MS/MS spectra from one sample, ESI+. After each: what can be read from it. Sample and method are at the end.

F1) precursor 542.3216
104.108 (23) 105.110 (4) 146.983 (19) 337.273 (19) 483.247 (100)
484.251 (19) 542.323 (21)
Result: Composition C26H50NNaO7P+; not identified further. This scan alone may not settle the call. Elutes at 6.8 min.

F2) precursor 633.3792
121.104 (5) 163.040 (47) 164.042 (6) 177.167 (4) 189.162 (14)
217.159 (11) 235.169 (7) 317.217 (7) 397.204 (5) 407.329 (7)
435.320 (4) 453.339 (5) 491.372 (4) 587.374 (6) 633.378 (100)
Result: Ion formula probably C39H53O7+. Estimated probability 0.87. Elutes at 7.7 min.
Annotated peaks: 633.378: C39H53O7+ (precursor) | 587.374: C38H51O5+ loss of CH2O2 | 453.339: C30H45O3+ loss of C9H8O4 | 397.204: C24H29O5+ | 217.159: C15H21O+ | 163.040: C9H7O3+
Structure candidates for C39H52O7 [M+H]+, most likely first: CC1(C)CCC2(C(=O)O)CCC3(C)C(=CCC4C5(C)CCC(OC(=O)C=Cc6ccc(O)c(O)c6)C(C)(C=O)C5CCC43C)C2C1: 10% | CC1CCC2(C)CCC3(C)C(=CC(=O)C4C5(C)CCC(OC(=O)C=Cc6ccc(O)c(O)c6)C(C)(C(=O)O)C5CCC43C)C2C1C: 6% | C=C(C)C1CCC2(C(=O)O)CCC3(C)C(=CCC4C5(C)CCC(OC(=O)C=Cc6ccc(O)c(O)c6)C(C)(CO)C5CCC43C)C12: 5% | CC1(C)CCC2(C(=O)O)CCC3(C)C(=CC(=O)C4C5(C)CCC(OC(=O)C=Cc6ccc(O)c(O)c6)C(C)(C)C5CCC43C)C2C1: 4% | something else: 75%

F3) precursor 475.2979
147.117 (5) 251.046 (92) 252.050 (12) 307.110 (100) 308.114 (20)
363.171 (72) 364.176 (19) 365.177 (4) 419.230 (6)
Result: Composition C28H44O4P+; not identified further. This scan alone may not settle the call. Elutes at 8.2 min.

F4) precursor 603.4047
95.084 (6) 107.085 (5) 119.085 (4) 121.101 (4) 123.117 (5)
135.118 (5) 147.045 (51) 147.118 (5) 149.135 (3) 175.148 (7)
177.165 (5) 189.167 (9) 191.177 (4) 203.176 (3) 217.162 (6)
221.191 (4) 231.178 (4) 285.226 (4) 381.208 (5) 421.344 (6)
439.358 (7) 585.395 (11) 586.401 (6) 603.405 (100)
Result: Mass differences fit H2O to 585.395. Small ions: 147.118 C11H15+, 135.118 C10H15+, 123.117 C9H15+, 121.101 C9H13+, 107.085 C8H11+. Ranked ion formulas (unconfirmed): C31H59N2O7S+, score 0.11. Elutes at 8.3 min.

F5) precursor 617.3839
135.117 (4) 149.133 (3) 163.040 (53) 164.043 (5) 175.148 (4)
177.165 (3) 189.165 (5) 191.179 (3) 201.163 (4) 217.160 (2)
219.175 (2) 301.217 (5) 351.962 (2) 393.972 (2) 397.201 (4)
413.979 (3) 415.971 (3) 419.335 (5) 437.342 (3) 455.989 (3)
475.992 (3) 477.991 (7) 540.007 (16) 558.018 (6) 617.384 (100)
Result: Ion formula probably C39H53O6+. Estimated probability 0.90. Elutes at 8.4 min.
Annotated peaks: 617.384: C39H53O6+ (precursor) | 437.342: C30H45O2+ loss of C9H8O4 | 397.201: C24H29O5+ | 301.217: C20H29O2+ | 219.175: C15H23O+ | 217.160: C15H21O+ | 201.163: C15H21+ | 189.165: C14H21+ | 177.165: C13H21+ | 163.040: C9H7O3+ | 149.133: C11H17+ | 135.117: C10H15+
Structure candidates for C39H52O6 [M+H]+, most likely first: CC1(C=O)CCC2(C)CCC3(C)C(=CC(=O)C4C5(C)CCC(OC(=O)C=Cc6ccc(O)c(O)c6)C(C)(C)C5CCC43C)C2C1 (in silico): 11% | something else: 89%

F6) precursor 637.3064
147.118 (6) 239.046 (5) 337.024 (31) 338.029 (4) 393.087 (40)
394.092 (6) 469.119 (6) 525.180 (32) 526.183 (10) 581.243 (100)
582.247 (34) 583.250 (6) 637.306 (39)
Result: Ion formula probably C33H51O8P2+. Estimated probability 0.58. Elutes at 8.8 min.
Annotated peaks: 637.306: C33H51O8P2+ (precursor) | 581.243: C29H43O8P2+ loss of C4H8 | 525.180: C25H35O8P2+ loss of C8H16 | 469.119: C21H27O8P2+ loss of C12H24 | 393.087: C15H23O8P2+ | 337.024: C11H15O8P2+ | 239.046: C4H17O7P2+ | 147.118: C11H15+
Structure candidates for C33H50O8P2 [M+H]+, most likely first: CC(C)(C)c1ccc(OP2(=O)OCC3(CO2)COP(=O)(Oc2ccc(C(C)(C)C)cc2C(C)(C)C)OC3)c(C(C)(C)C)c1: 47% | something else: 53%

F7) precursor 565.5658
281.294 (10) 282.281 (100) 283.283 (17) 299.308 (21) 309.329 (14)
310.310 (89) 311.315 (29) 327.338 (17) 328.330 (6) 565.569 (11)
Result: Tentatively N-[2-(hexadecanoylamino)ethyl]octadecanamide, CCCCCCCCCCCCCCCCCC(=O)NCCNC(=O)CCCCCCCCCCCCCCC or a related isomer (C36H72N2O2, [M+H]+). Class: Fatty Acyls. Estimated probability 0.52. Elutes at 8.9 min.
Annotated peaks: 565.569: C36H73N2O2+ (precursor) | 327.338: C20H43N2O+ | 310.310: C20H40NO+ | 309.329: C20H41N2+ | 299.308: C18H39N2O+ | 282.281: C18H36NO+
Structure candidates for C36H72N2O2 [M+H]+, most likely first: N-[2-(hexadecanoylamino)ethyl]octadecanamide, CCCCCCCCCCCCCCCCCC(=O)NCCNC(=O)CCCCCCCCCCCCCCC: 43% | something else: 57%

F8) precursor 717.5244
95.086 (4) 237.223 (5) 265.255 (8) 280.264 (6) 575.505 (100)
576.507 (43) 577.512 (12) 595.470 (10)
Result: Ion formula probably C39H75NO8P+. The selected precursor is its M+1 isotope peak. Estimated probability 0.58. Elutes at 9.3 min.

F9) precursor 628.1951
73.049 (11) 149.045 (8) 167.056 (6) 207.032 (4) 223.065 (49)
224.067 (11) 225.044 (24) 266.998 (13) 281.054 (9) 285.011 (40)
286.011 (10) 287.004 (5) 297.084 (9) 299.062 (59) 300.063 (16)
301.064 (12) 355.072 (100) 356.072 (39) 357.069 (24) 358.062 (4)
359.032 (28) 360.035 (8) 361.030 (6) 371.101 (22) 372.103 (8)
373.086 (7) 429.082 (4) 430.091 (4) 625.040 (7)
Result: Reads as siloxane background ion. Estimated probability 0.95. Elutes at 9.5 min.

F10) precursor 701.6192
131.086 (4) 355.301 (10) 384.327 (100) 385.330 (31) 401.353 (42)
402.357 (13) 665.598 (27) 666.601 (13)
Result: Ion formula probably C44H81N2O4+. Estimated probability 0.67. Elutes at 9.6 min.
Annotated peaks: 665.598: C44H77N2O2+ loss of 2 H2O | 401.353: C26H45N2O+ | 384.327: C26H42NO+ | 355.301: C25H39O+ | 131.086: C10H11+
Structure candidates for C44H80N2O4 [M+H]+, most likely first: CCCCCCC(O)CCCCCCCCCCC(=O)NCc1cccc(CNC(=O)CCCCCCCCCCC(O)CCCCCC)c1: 28% | CCCCCCC(O)CCCCCCCCCCC(=O)NCc1ccc(CNC(=O)CCCCCCCCCCC(O)CCCCCC)cc1: 17% | CCCCCCCC(O)CCCCCCCCCC(=O)NCc1cccc(CNC(=O)CCCCCCCCCC(O)CCCCCCC)c1: 3% | something else: 52%

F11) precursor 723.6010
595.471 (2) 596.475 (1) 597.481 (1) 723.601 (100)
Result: Ion formula probably C44H80N2NaO4+. This ion alone may not settle the call. Estimated probability 0.73. Elutes at 9.6 min.
Annotated peaks: 723.601: C44H80N2NaO4+ (precursor) | 595.471: C37H64NaO4+ loss of C7H16N2

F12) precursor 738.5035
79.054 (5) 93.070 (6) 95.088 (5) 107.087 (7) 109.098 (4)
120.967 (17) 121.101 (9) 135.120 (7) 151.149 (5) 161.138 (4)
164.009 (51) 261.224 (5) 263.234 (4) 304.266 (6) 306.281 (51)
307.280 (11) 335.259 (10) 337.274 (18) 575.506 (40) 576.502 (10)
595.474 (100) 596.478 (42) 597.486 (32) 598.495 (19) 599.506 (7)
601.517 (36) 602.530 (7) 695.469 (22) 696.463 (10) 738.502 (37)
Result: Likely the lipid PE 34:2 (C39H74NO8P, [M+Na]+). Estimated probability 0.88. Elutes at 9.8 min.
Annotated peaks: 738.502: C39H74NNaO8P+ (precursor) | 696.463: C36H68NNaO8P+ loss of C3H6 | 695.469: C37H69NaO8P+ loss of C2H5N | 602.530: C35H73NO4P+ loss of C4HNaO4 | 601.517: C37H70NaO4+ loss of C2H4NO4P | 597.486: C37H66NaO4+ loss of C2H8NO4P | 306.281: C20H36NO+ | 304.266: C20H34NO+ | 263.234: C16H32NaO+ | 164.009: C2H8NNaO4P+ | 151.149: C11H19+ | 121.101: C9H13+ | 93.070: C7H9+ | 79.054: C6H7+

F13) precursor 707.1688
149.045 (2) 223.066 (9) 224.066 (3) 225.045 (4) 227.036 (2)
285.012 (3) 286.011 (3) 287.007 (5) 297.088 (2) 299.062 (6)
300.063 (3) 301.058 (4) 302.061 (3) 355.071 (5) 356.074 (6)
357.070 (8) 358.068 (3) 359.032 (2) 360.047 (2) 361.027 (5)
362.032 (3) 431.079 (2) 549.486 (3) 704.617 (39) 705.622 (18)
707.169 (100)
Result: Reads as siloxane background ion. This scan alone may not settle the call. Estimated probability 0.93. Elutes at 10.0 min.

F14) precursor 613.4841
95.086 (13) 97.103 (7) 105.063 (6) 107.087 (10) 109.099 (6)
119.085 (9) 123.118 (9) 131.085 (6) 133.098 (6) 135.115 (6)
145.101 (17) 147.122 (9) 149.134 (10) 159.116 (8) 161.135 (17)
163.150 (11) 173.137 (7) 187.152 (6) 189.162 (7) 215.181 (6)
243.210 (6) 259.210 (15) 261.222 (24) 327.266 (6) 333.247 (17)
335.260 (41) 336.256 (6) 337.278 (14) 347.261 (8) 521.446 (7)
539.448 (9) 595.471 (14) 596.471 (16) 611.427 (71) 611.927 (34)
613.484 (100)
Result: Composition C39H65O5+; not identified further. This scan alone may not settle the call. Elutes at 10.1 min.

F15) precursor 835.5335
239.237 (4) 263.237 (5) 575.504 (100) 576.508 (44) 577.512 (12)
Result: A weak lead: PI 34:2, C43H79O13P, [M+H]+. Estimated probability 0.64. Elutes at 10.1 min.
Annotated peaks: 575.504: C37H67O4+ | 263.237: C18H31O+ | 239.237: C16H31O+

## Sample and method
Source given for the study: food metagenome
Instrument: maXis
Material: Raspberries
Method: dilution 1x
Project: GFOP - subsets - Qemistree
Keywords: food, global foodomics
Accession: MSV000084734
